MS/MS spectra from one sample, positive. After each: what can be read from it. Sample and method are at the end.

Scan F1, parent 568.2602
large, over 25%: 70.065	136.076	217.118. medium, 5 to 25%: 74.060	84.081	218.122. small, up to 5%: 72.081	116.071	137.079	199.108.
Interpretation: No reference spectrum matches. No confident formula. Fragments with one fitting formula: 136.076 C8H10NO+, 84.081 C5H10N+, 74.060 C3H8NO+, 70.065 C4H8N+. Commonly read as 136.076 (tyrosine immonium), 70.065 (proline immonium), though other structures fit. Eluted at 74 s.

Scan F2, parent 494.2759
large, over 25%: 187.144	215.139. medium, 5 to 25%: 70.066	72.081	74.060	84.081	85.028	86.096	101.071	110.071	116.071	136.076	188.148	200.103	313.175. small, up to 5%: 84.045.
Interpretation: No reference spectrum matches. Tentative formulas, best first: C27H36N5O4+ 0.09. Fragments with one fitting formula: 116.071 C5H10NO2+, 101.071 C4H9N2O+, 86.096 C5H12N+, 85.028 C4H5O2+, 84.081 C5H10N+, 74.060 C3H8NO+, 72.081 C4H10N+, 70.066 C4H8N+. Commonly read as 86.096 (leucine or isoleucine immonium), though other structures fit. Eluted at 77 s.

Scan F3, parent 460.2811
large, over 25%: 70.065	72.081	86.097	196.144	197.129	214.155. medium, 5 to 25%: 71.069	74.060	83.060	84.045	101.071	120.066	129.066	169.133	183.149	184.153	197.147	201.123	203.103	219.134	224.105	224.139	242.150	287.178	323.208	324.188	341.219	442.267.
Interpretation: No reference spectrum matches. Tentative formulas, best first: C25H38N3O5+ 0.35. Fragments with one fitting formula: 129.066 C5H9N2O2+, 120.066 C4H10NO3+, 101.071 C4H9N2O+, 86.097 C5H12N+, 84.045 C4H6NO+, 83.060 C4H7N2+, 74.060 C3H8NO+, 72.081 C4H10N+, 70.065 C4H8N+. Commonly read as 86.097 (leucine or isoleucine immonium), 70.065 (proline immonium), though other structures fit. Eluted at 80 s.

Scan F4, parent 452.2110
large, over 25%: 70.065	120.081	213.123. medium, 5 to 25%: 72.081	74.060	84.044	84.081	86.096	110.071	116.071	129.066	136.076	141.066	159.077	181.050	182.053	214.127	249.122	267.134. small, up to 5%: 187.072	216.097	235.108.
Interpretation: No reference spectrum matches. No confident formula. Fragments with one fitting formula: 159.077 C6H11N2O3+, 141.066 C6H9N2O2+, 136.076 C8H10NO+, 129.066 C5H9N2O2+, 120.081 C8H10N+, 116.071 C5H10NO2+, 110.071 C5H8N3+, 86.096 C5H12N+, 84.081 C5H10N+, 84.044 C4H6NO+, 74.060 C3H8NO+, 72.081 C4H10N+, 70.065 C4H8N+. Commonly read as 136.076 (tyrosine immonium), 120.081 (phenylalanine immonium), 70.065 (proline immonium), though other structures fit. Eluted at 80 s.

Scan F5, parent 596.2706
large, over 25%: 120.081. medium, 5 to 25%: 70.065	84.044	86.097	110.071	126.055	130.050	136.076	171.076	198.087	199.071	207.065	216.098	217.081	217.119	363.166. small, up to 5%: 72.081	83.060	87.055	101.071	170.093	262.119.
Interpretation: Tentative composition C30H38N5O8+. Eluted at 81 s.
Peaks: 70.065: C4H8N+ | 72.081: C4H10N+ | 83.060: C4H7N2+ | 84.044: C4H6NO+ | 86.097: C5H12N+ | 87.055: C3H7N2O+ | 101.071: C4H9N2O+ | 110.071: C5H8N3+ | 120.081: C8H10N+ | 126.055: C6H8NO2+ | 130.050: C5H8NO3+ | 136.076: C8H10NO+ | 170.093: C7H12N3O2+ | 171.076: C7H11N2O3+ | 198.087: C8H12N3O3+ | 199.071: C8H11N2O4+ | 207.065: C11H11O4+ | 216.098: C8H14N3O4+ | 217.119: C9H17N2O4+ | 262.119: C13H16N3O3+ | 363.166: C17H23N4O5+

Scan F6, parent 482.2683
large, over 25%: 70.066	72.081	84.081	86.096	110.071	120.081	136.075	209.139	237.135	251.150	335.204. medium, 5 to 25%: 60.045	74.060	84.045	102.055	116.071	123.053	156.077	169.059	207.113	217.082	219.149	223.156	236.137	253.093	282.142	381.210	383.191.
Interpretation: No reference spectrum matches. No confident formula. Fragments with one fitting formula: 156.077 C6H10N3O2+, 120.081 C8H10N+, 116.071 C5H10NO2+, 110.071 C5H8N3+, 102.055 C4H8NO2+, 86.096 C5H12N+, 84.081 C5H10N+, 84.045 C4H6NO+, 74.060 C3H8NO+, 72.081 C4H10N+, 70.066 C4H8N+, 60.045 C2H6NO+. Commonly read as 120.081 (phenylalanine immonium), 110.071 (histidine immonium), 86.096 (leucine or isoleucine immonium), though other structures fit. Eluted at 81 s.

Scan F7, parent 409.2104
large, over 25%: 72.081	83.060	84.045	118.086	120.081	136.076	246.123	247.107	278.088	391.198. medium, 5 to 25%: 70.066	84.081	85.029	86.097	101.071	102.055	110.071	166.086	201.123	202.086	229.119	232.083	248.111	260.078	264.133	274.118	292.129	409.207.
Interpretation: [M+H]+ of C19H28N4O6; a weak lead is Gln-Tyr-Val, CC(C)C(NC(=O)C(Cc1ccc(O)cc1)NC(=O)C(N)CCC(N)=O)C(=O)O or something close to it. Eluted at 82 s.
Peaks: 70.066: C4H8N+ | 72.081: C4H10N+ | 83.060: C4H7N2+ | 84.045: C4H6NO+ | 84.081: C5H10N+ | 85.029: C4H5O2+ | 86.097: C5H12N+ | 101.071: C4H9N2O+ | 102.055: C4H8NO2+ | 110.071: C5H8N3+ | 118.086: C5H12NO2+ | 120.081: C8H10N+ | 136.076: C8H10NO+ | 166.086: C9H12NO2+ | 201.123: C9H17N2O3+ | 202.086: C12H12NO2+ | 229.119: C10H17N2O4+ | 246.123: C13H16N3O2+ | 247.107: C13H15N2O3+ | 264.133: C13H18N3O3+ | 274.118: C14H16N3O3+ | 292.129: C14H18N3O4+ | 391.198: C19H27N4O5+ (loss of H2O) | 409.207: precursor
Candidates for C19H28N4O6 [M+H]+, with the chance of each: 0.40 Gln-Tyr-Val, CC(C)C(NC(=O)C(Cc1ccc(O)cc1)NC(=O)C(N)CCC(N)=O)C(=O)O | 0.60 not listed

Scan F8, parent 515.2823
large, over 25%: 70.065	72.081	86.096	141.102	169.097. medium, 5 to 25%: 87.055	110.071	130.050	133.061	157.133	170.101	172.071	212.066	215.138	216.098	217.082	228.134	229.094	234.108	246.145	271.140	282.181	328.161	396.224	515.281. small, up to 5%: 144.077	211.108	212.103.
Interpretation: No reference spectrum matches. Tentative formulas, best first: C22H39N6O8+ 0.12. Fragments with one fitting formula: 172.071 C6H10N3O3+, 169.097 C8H13N2O2+, 157.133 C8H17N2O+, 130.050 C5H8NO3+, 110.071 C5H8N3+, 87.055 C3H7N2O+, 86.096 C5H12N+, 72.081 C4H10N+, 70.065 C4H8N+. Commonly read as 70.065 (proline immonium), though other structures fit. Eluted at 83 s.

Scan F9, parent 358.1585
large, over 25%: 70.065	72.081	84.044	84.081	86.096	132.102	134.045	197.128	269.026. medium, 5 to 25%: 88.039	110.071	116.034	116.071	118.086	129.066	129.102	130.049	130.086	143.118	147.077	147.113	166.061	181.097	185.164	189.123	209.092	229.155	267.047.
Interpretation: C15H24N3O7+; most likely C15H23N3O7 as [M+H]+. No structure assigned. Eluted at 85 s.
Peaks: 70.065: C4H8N+ | 72.081: C4H10N+ | 84.044: C4H6NO+ | 84.081: C5H10N+ | 86.096: C5H12N+ | 88.039: C3H6NO2+ | 110.071: C5H8N3+ | 116.034: C4H6NO3+ | 116.071: C5H10NO2+ | 118.086: C5H12NO2+ | 129.066: C5H9N2O2+ | 129.102: C6H13N2O+ | 130.049: C5H8NO3+ | 130.086: C6H12NO2+ | 132.102: C6H14NO2+ | 134.045: C4H8NO4+ | 143.118: C7H15N2O+ | 147.077: C5H11N2O3+ | 147.113: C6H15N2O2+ | 166.061: C7H8N3O2+ | 181.097: C9H13N2O2+ | 185.164: C10H21N2O+ | 189.123: C8H17N2O3+ | 197.128: C10H17N2O2+ | 209.092: C10H13N2O3+ | 229.155: C11H21N2O3+

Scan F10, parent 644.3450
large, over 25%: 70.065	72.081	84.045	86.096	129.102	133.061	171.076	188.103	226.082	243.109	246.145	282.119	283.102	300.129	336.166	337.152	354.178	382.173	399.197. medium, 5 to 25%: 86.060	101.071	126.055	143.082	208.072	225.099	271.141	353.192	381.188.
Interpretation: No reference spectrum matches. No confident formula. Fragments with one fitting formula: 171.076 C7H11N2O3+, 143.082 C6H11N2O2+, 129.102 C6H13N2O+, 126.055 C6H8NO2+, 101.071 C4H9N2O+, 86.096 C5H12N+, 86.060 C4H8NO+, 84.045 C4H6NO+, 72.081 C4H10N+, 70.065 C4H8N+. Commonly read as 86.096 (leucine or isoleucine immonium), 84.045 (glutamate or glutamine fragment), 70.065 (proline immonium), though other structures fit. Eluted at 86 s.

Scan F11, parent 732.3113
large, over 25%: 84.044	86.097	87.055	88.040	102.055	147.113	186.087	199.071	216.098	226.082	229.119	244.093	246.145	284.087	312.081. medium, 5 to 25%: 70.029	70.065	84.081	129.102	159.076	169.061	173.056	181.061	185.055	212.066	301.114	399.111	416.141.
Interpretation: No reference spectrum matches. No confident formula. Fragments with one fitting formula: 169.061 C7H9N2O3+, 159.076 C6H11N2O3+, 147.113 C6H15N2O2+, 102.055 C4H8NO2+, 88.040 C3H6NO2+, 87.055 C3H7N2O+, 86.097 C5H12N+, 84.081 C5H10N+, 84.044 C4H6NO+, 70.065 C4H8N+, 70.029 C3H4NO+. Commonly read as 84.081 (lysine or pipecolate immonium), 84.044 (glutamate or glutamine fragment), 70.065 (proline immonium), though other structures fit. Eluted at 86 s.

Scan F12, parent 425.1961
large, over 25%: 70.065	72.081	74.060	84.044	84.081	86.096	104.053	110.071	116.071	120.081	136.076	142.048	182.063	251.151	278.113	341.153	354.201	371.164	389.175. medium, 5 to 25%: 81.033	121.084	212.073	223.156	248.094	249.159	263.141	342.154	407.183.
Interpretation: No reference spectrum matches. Tentative formulas, best first: C18H29N6O4S+ 0.22. Mass differences fit 2 H2O to 389.175, 3 H2O to 371.164. Fragments with one fitting formula: 136.076 C8H10NO+, 120.081 C8H10N+, 116.071 C5H10NO2+, 110.071 C5H8N3+, 86.096 C5H12N+, 84.081 C5H10N+, 84.044 C4H6NO+, 81.033 C5H5O+, 74.060 C3H8NO+, 72.081 C4H10N+, 70.065 C4H8N+. Commonly read as 136.076 (tyrosine immonium), 120.081 (phenylalanine immonium), 110.071 (histidine immonium), though other structures fit. Eluted at 87 s.

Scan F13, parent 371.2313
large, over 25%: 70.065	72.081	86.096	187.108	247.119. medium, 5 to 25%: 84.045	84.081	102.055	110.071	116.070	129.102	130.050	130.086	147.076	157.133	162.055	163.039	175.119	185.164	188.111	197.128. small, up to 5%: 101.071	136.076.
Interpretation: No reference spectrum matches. Tentative formulas, best first: C22H31N2O3+ 0.18. Fragments with one fitting formula: 147.076 C5H11N2O3+, 130.086 C6H12NO2+, 130.050 C5H8NO3+, 116.070 C5H10NO2+, 110.071 C5H8N3+, 102.055 C4H8NO2+, 86.096 C5H12N+, 84.081 C5H10N+, 84.045 C4H6NO+, 72.081 C4H10N+, 70.065 C4H8N+. Commonly read as 86.096 (leucine or isoleucine immonium), 84.081 (lysine or pipecolate immonium), 70.065 (proline immonium), though other structures fit. Eluted at 88 s.

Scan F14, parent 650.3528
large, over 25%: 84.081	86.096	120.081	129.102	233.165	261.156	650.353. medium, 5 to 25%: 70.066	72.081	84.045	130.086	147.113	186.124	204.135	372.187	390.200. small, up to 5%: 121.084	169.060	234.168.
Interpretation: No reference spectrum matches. No confident formula. Fragments with one fitting formula: 147.113 C6H15N2O2+, 129.102 C6H13N2O+, 120.081 C8H10N+, 86.096 C5H12N+, 84.081 C5H10N+, 84.045 C4H6NO+, 72.081 C4H10N+, 70.066 C4H8N+. Commonly read as 120.081 (phenylalanine immonium), 86.096 (leucine or isoleucine immonium), 84.081 (lysine or pipecolate immonium), though other structures fit. Eluted at 88 s.

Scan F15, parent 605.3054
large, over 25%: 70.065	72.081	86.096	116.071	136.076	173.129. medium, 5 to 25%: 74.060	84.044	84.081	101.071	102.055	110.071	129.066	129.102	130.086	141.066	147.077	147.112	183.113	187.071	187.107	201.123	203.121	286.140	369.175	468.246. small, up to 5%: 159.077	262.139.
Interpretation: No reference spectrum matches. Tentative formulas, best first: C31H45N2O10+ 0.12. Fragments with one fitting formula: 147.112 C6H15N2O2+, 147.077 C5H11N2O3+, 141.066 C6H9N2O2+, 136.076 C8H10NO+, 129.066 C5H9N2O2+, 116.071 C5H10NO2+, 110.071 C5H8N3+, 102.055 C4H8NO2+, 101.071 C4H9N2O+, 86.096 C5H12N+, 84.081 C5H10N+, 84.044 C4H6NO+, 74.060 C3H8NO+, 72.081 C4H10N+, 70.065 C4H8N+. Commonly read as 136.076 (tyrosine immonium), 110.071 (histidine immonium), 86.096 (leucine or isoleucine immonium), though other structures fit. Eluted at 93 s.

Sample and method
Source: Mus musculus
Instrument: Q Exactive
Study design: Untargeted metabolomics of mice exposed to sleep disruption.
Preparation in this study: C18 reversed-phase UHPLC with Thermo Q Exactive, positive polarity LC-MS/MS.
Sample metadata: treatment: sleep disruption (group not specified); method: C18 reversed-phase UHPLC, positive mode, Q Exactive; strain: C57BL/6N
Study: ONR MouseStudy
Tags: Sleep disruption
